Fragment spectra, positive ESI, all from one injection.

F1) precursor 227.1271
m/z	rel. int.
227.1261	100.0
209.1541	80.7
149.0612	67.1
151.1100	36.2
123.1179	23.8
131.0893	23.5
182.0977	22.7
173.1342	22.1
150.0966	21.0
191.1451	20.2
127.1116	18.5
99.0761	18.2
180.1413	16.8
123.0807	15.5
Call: Low-mass fragments fit 123.1179 C9H15+. tR 2.9 min.

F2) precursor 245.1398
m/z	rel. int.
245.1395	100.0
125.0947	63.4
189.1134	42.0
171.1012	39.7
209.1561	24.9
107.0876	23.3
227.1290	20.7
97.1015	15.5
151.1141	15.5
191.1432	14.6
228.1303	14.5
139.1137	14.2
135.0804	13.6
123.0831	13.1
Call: Neutral losses: H2O to 227.1290. Low-mass fragments fit 97.1015 C7H13+. tR 2.9 min.

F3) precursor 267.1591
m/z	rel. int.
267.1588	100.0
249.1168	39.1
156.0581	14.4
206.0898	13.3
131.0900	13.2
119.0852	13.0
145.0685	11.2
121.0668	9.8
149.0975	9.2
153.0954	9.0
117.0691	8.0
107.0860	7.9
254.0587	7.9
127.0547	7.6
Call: Best ion formula, uncertain: C15H23O4+. tR 2.9 min.

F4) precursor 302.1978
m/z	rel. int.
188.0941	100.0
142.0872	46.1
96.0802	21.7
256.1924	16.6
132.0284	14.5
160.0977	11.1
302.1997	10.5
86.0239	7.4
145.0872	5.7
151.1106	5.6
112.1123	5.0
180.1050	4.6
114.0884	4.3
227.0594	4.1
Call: C15H28NO5+; most likely C15H27NO5 as [M+H]+. No structure assigned. tR 2.9 min.

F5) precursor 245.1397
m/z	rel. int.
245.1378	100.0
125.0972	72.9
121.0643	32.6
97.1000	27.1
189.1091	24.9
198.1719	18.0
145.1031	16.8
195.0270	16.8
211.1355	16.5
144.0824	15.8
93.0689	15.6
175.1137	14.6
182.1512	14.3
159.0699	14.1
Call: Low-mass fragments fit 144.0824 C10H10N+, 125.0972 C8H13O+. tR 2.9 min.

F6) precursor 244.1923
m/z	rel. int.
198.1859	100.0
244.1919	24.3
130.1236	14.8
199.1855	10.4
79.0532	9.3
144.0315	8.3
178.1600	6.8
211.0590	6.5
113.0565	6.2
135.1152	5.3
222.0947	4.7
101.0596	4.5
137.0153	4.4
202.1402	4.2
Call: C13H26NO3+; most likely C13H25NO3 as [M+H]+. No structure assigned. Class: Carboxylic acids and derivatives. (p = 0.82). tR 3.0 min.
Peaks:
- 101.0596 C5H9O2+
- 130.1236 C7H16NO+
- 178.1600 C12H20N+ (loss of CH6O3)
- 198.1859 C12H24NO+ (loss of CH2O2)
- 244.1919 C13H26NO3+ (precursor)

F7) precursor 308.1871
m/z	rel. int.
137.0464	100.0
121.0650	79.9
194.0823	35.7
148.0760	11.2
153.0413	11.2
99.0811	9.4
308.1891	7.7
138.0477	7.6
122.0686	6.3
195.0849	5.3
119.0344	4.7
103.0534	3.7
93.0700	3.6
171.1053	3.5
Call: Best ion formula, uncertain: C17H26NO4+. This scan alone may not settle the call. (p = 0.78). tR 3.0 min.
Peaks:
- 99.0811 C6H11O+
- 119.0344 C4H7O4+
- 121.0650 C8H9O+
- 148.0760 C9H10NO+
- 194.0823 C10H12NO3+
- 308.1891 C17H26NO4+ (precursor)

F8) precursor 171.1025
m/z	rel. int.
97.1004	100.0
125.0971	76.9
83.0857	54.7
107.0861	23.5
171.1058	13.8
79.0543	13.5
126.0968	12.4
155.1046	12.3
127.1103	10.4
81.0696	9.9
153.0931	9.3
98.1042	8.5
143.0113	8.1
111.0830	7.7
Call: Composition C9H15O3+; not identified further. This scan alone may not settle the call. (p = 0.98). tR 3.0 min.
Peaks:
- 79.0543 C6H7+ (loss of C3H8O3)
- 81.0696 C6H9+ (loss of C3H6O3)
- 83.0857 C6H11+ (loss of C3H4O3)
- 97.1004 C7H13+ (loss of C2H2O3)
- 107.0861 C8H11+ (loss of CH2O2 + H2O)
- 125.0971 C8H13O+ (loss of CH2O2)

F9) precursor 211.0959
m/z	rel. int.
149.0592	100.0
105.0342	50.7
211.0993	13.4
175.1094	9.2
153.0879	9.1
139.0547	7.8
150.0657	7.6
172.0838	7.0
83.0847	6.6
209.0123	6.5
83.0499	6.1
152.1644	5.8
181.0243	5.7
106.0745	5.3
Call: Composition C9H16NaO4+; not identified further. This ion alone may not settle the call. tR 3.0 min.

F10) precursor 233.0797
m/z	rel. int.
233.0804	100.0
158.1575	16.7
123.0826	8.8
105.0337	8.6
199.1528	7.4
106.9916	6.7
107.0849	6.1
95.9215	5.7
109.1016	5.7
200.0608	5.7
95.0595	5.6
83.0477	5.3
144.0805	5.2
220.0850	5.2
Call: Best ion formula, uncertain: C11H14NaO4+. This scan alone may not settle the call. tR 3.0 min.

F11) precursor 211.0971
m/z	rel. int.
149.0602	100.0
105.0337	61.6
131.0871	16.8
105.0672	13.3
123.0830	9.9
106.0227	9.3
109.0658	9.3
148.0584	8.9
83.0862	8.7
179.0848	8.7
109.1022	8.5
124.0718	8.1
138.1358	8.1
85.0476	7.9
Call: C11H15O4+; most likely C11H14O4 as [M+H]+. No structure assigned. Class: Benzene and substituted derivatives. (p = 0.88). tR 3.0 min.
Peaks:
- 83.0862 C6H11+
- 105.0337 C7H5O+
- 109.0658 C7H9O+
- 109.1022 C8H13+
- 131.0871 C10H11+ (loss of CH4O4)
- 149.0602 C9H9O2+ (loss of C2H6O2)
Possible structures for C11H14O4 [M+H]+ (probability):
- 2-(2-Hydroxyethoxy)ethyl benzoate, O=C(OCCOCCO)c1ccccc1, p=0.38
- 2-(methoxymethoxy)ethyl benzoate, COCOCCOC(=O)c1ccccc1, p=0.25
- other, p=0.37

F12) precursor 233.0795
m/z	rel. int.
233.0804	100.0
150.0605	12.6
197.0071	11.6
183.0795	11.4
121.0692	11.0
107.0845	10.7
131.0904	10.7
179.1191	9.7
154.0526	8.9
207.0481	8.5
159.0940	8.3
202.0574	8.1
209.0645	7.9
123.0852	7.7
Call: Best ion formula, uncertain: C11H14NaO4+. This scan alone may not settle the call. tR 3.1 min.

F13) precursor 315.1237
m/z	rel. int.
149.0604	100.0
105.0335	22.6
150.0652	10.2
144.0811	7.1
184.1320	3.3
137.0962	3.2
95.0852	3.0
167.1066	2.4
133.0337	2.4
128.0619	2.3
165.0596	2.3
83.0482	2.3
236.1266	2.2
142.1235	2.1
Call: [M+H]+ of C18H18O5, probably Diethylene glycol dibenzoate, O=C(OCCOCCOC(=O)c1ccccc1)c1ccccc1. (p = 0.80). tR 3.1 min.
Peaks:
- 105.0335 C7H5O+ benzoyl
- 149.0604 C9H9O2+
Possible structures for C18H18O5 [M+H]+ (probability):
- Diethylene glycol dibenzoate, O=C(OCCOCCOC(=O)c1ccccc1)c1ccccc1, p=0.80
- other, p=0.20

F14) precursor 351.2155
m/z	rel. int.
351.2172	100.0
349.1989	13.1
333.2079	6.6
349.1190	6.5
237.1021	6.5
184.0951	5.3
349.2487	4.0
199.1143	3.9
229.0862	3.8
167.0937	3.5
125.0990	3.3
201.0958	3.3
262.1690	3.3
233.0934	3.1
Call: No confident match or formula. tR 3.1 min.

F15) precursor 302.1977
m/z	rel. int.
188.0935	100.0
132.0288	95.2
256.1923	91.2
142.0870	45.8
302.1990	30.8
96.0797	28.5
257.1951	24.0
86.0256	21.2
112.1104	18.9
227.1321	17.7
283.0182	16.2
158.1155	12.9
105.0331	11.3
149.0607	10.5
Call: Best ion formula, uncertain: C15H28NO5+. (p = 0.61). tR 3.1 min.
Peaks:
- 105.0331 C7H5O+
- 132.0288 C4H6NO4+
- 142.0870 C7H12NO2+
- 149.0607 C9H9O2+
- 188.0935 C8H14NO4+
- 256.1923 C14H26NO3+ (loss of CH2O2)
- 302.1990 C15H28NO5+ (precursor)

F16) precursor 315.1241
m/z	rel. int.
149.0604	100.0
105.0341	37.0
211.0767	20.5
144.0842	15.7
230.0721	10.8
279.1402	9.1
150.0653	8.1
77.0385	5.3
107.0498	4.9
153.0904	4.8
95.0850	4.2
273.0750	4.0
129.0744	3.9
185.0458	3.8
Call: [M+H]+ of C18H18O5, probably Diethylene glycol dibenzoate, O=C(OCCOCCOC(=O)c1ccccc1)c1ccccc1. (p = 0.84). tR 3.1 min.
Peaks:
- 77.0385 C6H5+ phenyl
- 95.0850 C7H11+
- 105.0341 C7H5O+ benzoyl
- 107.0498 C7H7O+
- 149.0604 C9H9O2+
- 153.0904 C9H13O2+
- 211.0767 C14H11O2+
- 230.0721 C17H10O+•
- 273.0750 C15H13O5+ (loss of C3H6)
Possible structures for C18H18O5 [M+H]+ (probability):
- Diethylene glycol dibenzoate, O=C(OCCOCCOC(=O)c1ccccc1)c1ccccc1, p=0.84
- [[acetyloxy(phenyl)methoxy]-phenylmethyl] acetate, CC(=O)OC(OC(OC(C)=O)c1ccccc1)c1ccccc1, p=0.03
- other, p=0.13

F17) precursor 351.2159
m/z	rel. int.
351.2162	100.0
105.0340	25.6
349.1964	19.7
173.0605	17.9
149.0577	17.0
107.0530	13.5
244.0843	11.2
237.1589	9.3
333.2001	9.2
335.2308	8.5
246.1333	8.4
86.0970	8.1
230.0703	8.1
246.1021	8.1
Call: Low-mass fragments fit 86.0970 C5H12N+. Often a marker: 86.0970 (leucine or isoleucine immonium); isomers are possible. tR 3.1 min.

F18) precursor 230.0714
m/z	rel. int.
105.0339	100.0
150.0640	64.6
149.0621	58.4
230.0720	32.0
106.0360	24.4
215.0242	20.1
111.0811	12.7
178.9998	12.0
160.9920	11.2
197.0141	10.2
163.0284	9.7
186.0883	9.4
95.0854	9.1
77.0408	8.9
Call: Unassigned. tR 3.1 min.

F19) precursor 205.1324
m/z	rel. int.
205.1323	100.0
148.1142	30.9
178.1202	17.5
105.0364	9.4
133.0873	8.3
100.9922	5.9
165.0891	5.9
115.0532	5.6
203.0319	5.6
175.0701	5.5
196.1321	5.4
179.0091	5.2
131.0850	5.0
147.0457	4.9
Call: Composition C10H18N2NaO+; not identified further. This ion alone may not settle the call. tR 3.2 min.

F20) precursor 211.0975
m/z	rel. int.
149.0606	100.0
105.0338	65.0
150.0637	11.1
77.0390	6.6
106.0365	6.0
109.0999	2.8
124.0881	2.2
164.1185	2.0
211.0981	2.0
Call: [M+H]+ of C11H14O4, probably 2-(2-Hydroxyethoxy)ethyl benzoate, O=C(OCCOCCO)c1ccccc1. (p = 0.75). tR 3.2 min.
Peaks:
- 77.0390 C6H5+ phenyl
- 105.0338 C7H5O+ benzoyl
- 149.0606 C9H9O2+ (loss of C2H6O2)
- 211.0981 C11H15O4+ (precursor)
Possible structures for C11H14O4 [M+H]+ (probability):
- 2-(2-Hydroxyethoxy)ethyl benzoate, O=C(OCCOCCO)c1ccccc1, p=0.75
- other, p=0.25

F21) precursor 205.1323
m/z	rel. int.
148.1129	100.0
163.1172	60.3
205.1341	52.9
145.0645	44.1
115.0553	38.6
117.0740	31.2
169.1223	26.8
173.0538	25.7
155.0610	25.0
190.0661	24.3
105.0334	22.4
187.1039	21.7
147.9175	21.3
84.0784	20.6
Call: Unknown. tR 3.2 min.

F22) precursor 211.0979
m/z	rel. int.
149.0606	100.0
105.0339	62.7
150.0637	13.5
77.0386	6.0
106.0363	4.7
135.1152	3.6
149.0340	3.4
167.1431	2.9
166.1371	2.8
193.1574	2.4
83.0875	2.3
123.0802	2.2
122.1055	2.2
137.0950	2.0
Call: [M+H]+ of C11H14O4, probably 2-(2-Hydroxyethoxy)ethyl benzoate, O=C(OCCOCCO)c1ccccc1. Class: Benzene and substituted derivatives. This scan alone may not settle the call. (p = 0.75). tR 3.2 min.
Peaks:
- 77.0386 C6H5+ phenyl
- 105.0339 C7H5O+ benzoyl
- 149.0606 C9H9O2+ (loss of C2H6O2)
Possible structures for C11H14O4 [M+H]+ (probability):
- 2-(2-Hydroxyethoxy)ethyl benzoate, O=C(OCCOCCO)c1ccccc1, p=0.75
- other, p=0.25

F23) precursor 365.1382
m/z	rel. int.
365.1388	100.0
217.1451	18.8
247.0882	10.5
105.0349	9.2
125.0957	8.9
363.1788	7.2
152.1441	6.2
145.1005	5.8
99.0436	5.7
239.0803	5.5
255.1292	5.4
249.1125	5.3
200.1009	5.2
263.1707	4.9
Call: Low-mass fragments fit 152.1441 C10H18N+. tR 3.2 min.

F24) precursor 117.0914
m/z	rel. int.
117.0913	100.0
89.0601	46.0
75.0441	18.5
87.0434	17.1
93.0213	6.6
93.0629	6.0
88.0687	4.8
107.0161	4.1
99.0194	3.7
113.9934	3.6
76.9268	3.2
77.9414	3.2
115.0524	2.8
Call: C6H13O2+; most likely C6H12O2 as [M+H]+. No structure assigned. Class: Fatty Acyls. This scan alone may not settle the call. (p = 0.92). tR 3.2 min.
Peaks:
- 75.0441 C3H7O2+ (loss of C3H6)
- 87.0434 C4H7O2+ (loss of C2H6)
- 89.0601 C4H9O2+ (loss of C2H4)
- 117.0913 C6H13O2+ (precursor)
Possible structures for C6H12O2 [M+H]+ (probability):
- hexanoate, CCCCCC(=O)O, p=0.33
- 4-Methylvaleric acid, CC(C)CCC(=O)O, p=0.06
- 2-Methylvaleric Acid, CCCC(C)C(=O)O, p=0.04
- 2,2-dimethylbutyric acid, CCC(C)(C)C(=O)O, p=0.03
- 2-ethylbutyric acid, CCC(CC)C(=O)O, p=0.03
- other, p=0.51

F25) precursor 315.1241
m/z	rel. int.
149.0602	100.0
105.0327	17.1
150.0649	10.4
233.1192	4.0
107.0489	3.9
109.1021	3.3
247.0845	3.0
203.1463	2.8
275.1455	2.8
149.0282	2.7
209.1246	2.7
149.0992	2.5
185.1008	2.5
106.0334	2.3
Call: [M+H]+ of C18H18O5, probably Diethylene glycol dibenzoate, O=C(OCCOCCOC(=O)c1ccccc1)c1ccccc1. Class: Benzene and substituted derivatives. This scan alone may not settle the call. (p = 0.84). tR 3.2 min.
Peaks:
- 105.0327 C7H5O+ benzoyl
- 149.0602 C9H9O2+
Possible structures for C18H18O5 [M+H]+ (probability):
- Diethylene glycol dibenzoate, O=C(OCCOCCOC(=O)c1ccccc1)c1ccccc1, p=0.84
- other, p=0.16

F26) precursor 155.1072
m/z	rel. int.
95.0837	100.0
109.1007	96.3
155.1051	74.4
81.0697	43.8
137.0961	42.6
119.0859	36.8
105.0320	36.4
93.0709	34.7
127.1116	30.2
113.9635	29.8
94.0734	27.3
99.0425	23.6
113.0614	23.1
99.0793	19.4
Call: Neutral losses: H2O to 137.0961, CO to 127.1116, 2 H2O to 119.0859, CH2O2 to 109.1007. Low-mass fragments fit 93.0709 C7H9+, 81.0697 C6H9+. tR 3.2 min.

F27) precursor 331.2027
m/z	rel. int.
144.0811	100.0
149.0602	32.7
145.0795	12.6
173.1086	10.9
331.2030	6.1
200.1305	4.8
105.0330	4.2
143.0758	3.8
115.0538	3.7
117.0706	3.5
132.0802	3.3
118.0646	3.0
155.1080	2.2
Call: C19H27N2O3+; most likely C19H26N2O3 as [M+H]+. No structure assigned. Class: Indoles and derivatives. (p = 0.83). tR 3.3 min.
Peaks:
- 105.0330 C7H5O+
- 144.0811 C10H10N+
- 149.0602 C9H9O2+
- 173.1086 C11H13N2+
- 331.2030 C19H27N2O3+ (precursor)

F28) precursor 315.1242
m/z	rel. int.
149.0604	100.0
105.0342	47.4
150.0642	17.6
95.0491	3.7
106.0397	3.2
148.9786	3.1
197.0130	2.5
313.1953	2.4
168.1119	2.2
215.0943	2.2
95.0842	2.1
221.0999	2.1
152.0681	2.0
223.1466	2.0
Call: [M+H]+ of C18H18O5; a weak lead is Diethylene glycol dibenzoate, O=C(OCCOCCOC(=O)c1ccccc1)c1ccccc1 or something close to it. This scan alone may not settle the call. (p = 0.60). tR 3.3 min.
Peaks:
- 105.0342 C7H5O+
- 149.0604 C9H9O2+
Possible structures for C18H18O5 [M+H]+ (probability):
- Diethylene glycol dibenzoate, O=C(OCCOCCOC(=O)c1ccccc1)c1ccccc1, p=0.39
- other, p=0.61

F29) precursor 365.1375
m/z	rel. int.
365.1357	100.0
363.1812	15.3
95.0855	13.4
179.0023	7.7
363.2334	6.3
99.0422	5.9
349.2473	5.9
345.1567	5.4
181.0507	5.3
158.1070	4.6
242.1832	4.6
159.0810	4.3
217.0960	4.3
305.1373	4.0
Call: Best ion formula, uncertain: C20H22NaO5+. This scan alone may not settle the call. tR 3.3 min.

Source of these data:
Species: Homo sapiens
Mass spectrometer: maXis
Study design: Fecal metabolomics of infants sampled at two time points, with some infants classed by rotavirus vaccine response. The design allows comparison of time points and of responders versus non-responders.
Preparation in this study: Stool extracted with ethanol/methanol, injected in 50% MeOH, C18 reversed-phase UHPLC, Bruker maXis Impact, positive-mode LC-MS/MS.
Material: stool
Extract: ethanol extraction
Recent antibiotic use: <1 month
Title: CMI - UVA Fecal Metabolomics 10.11.2018
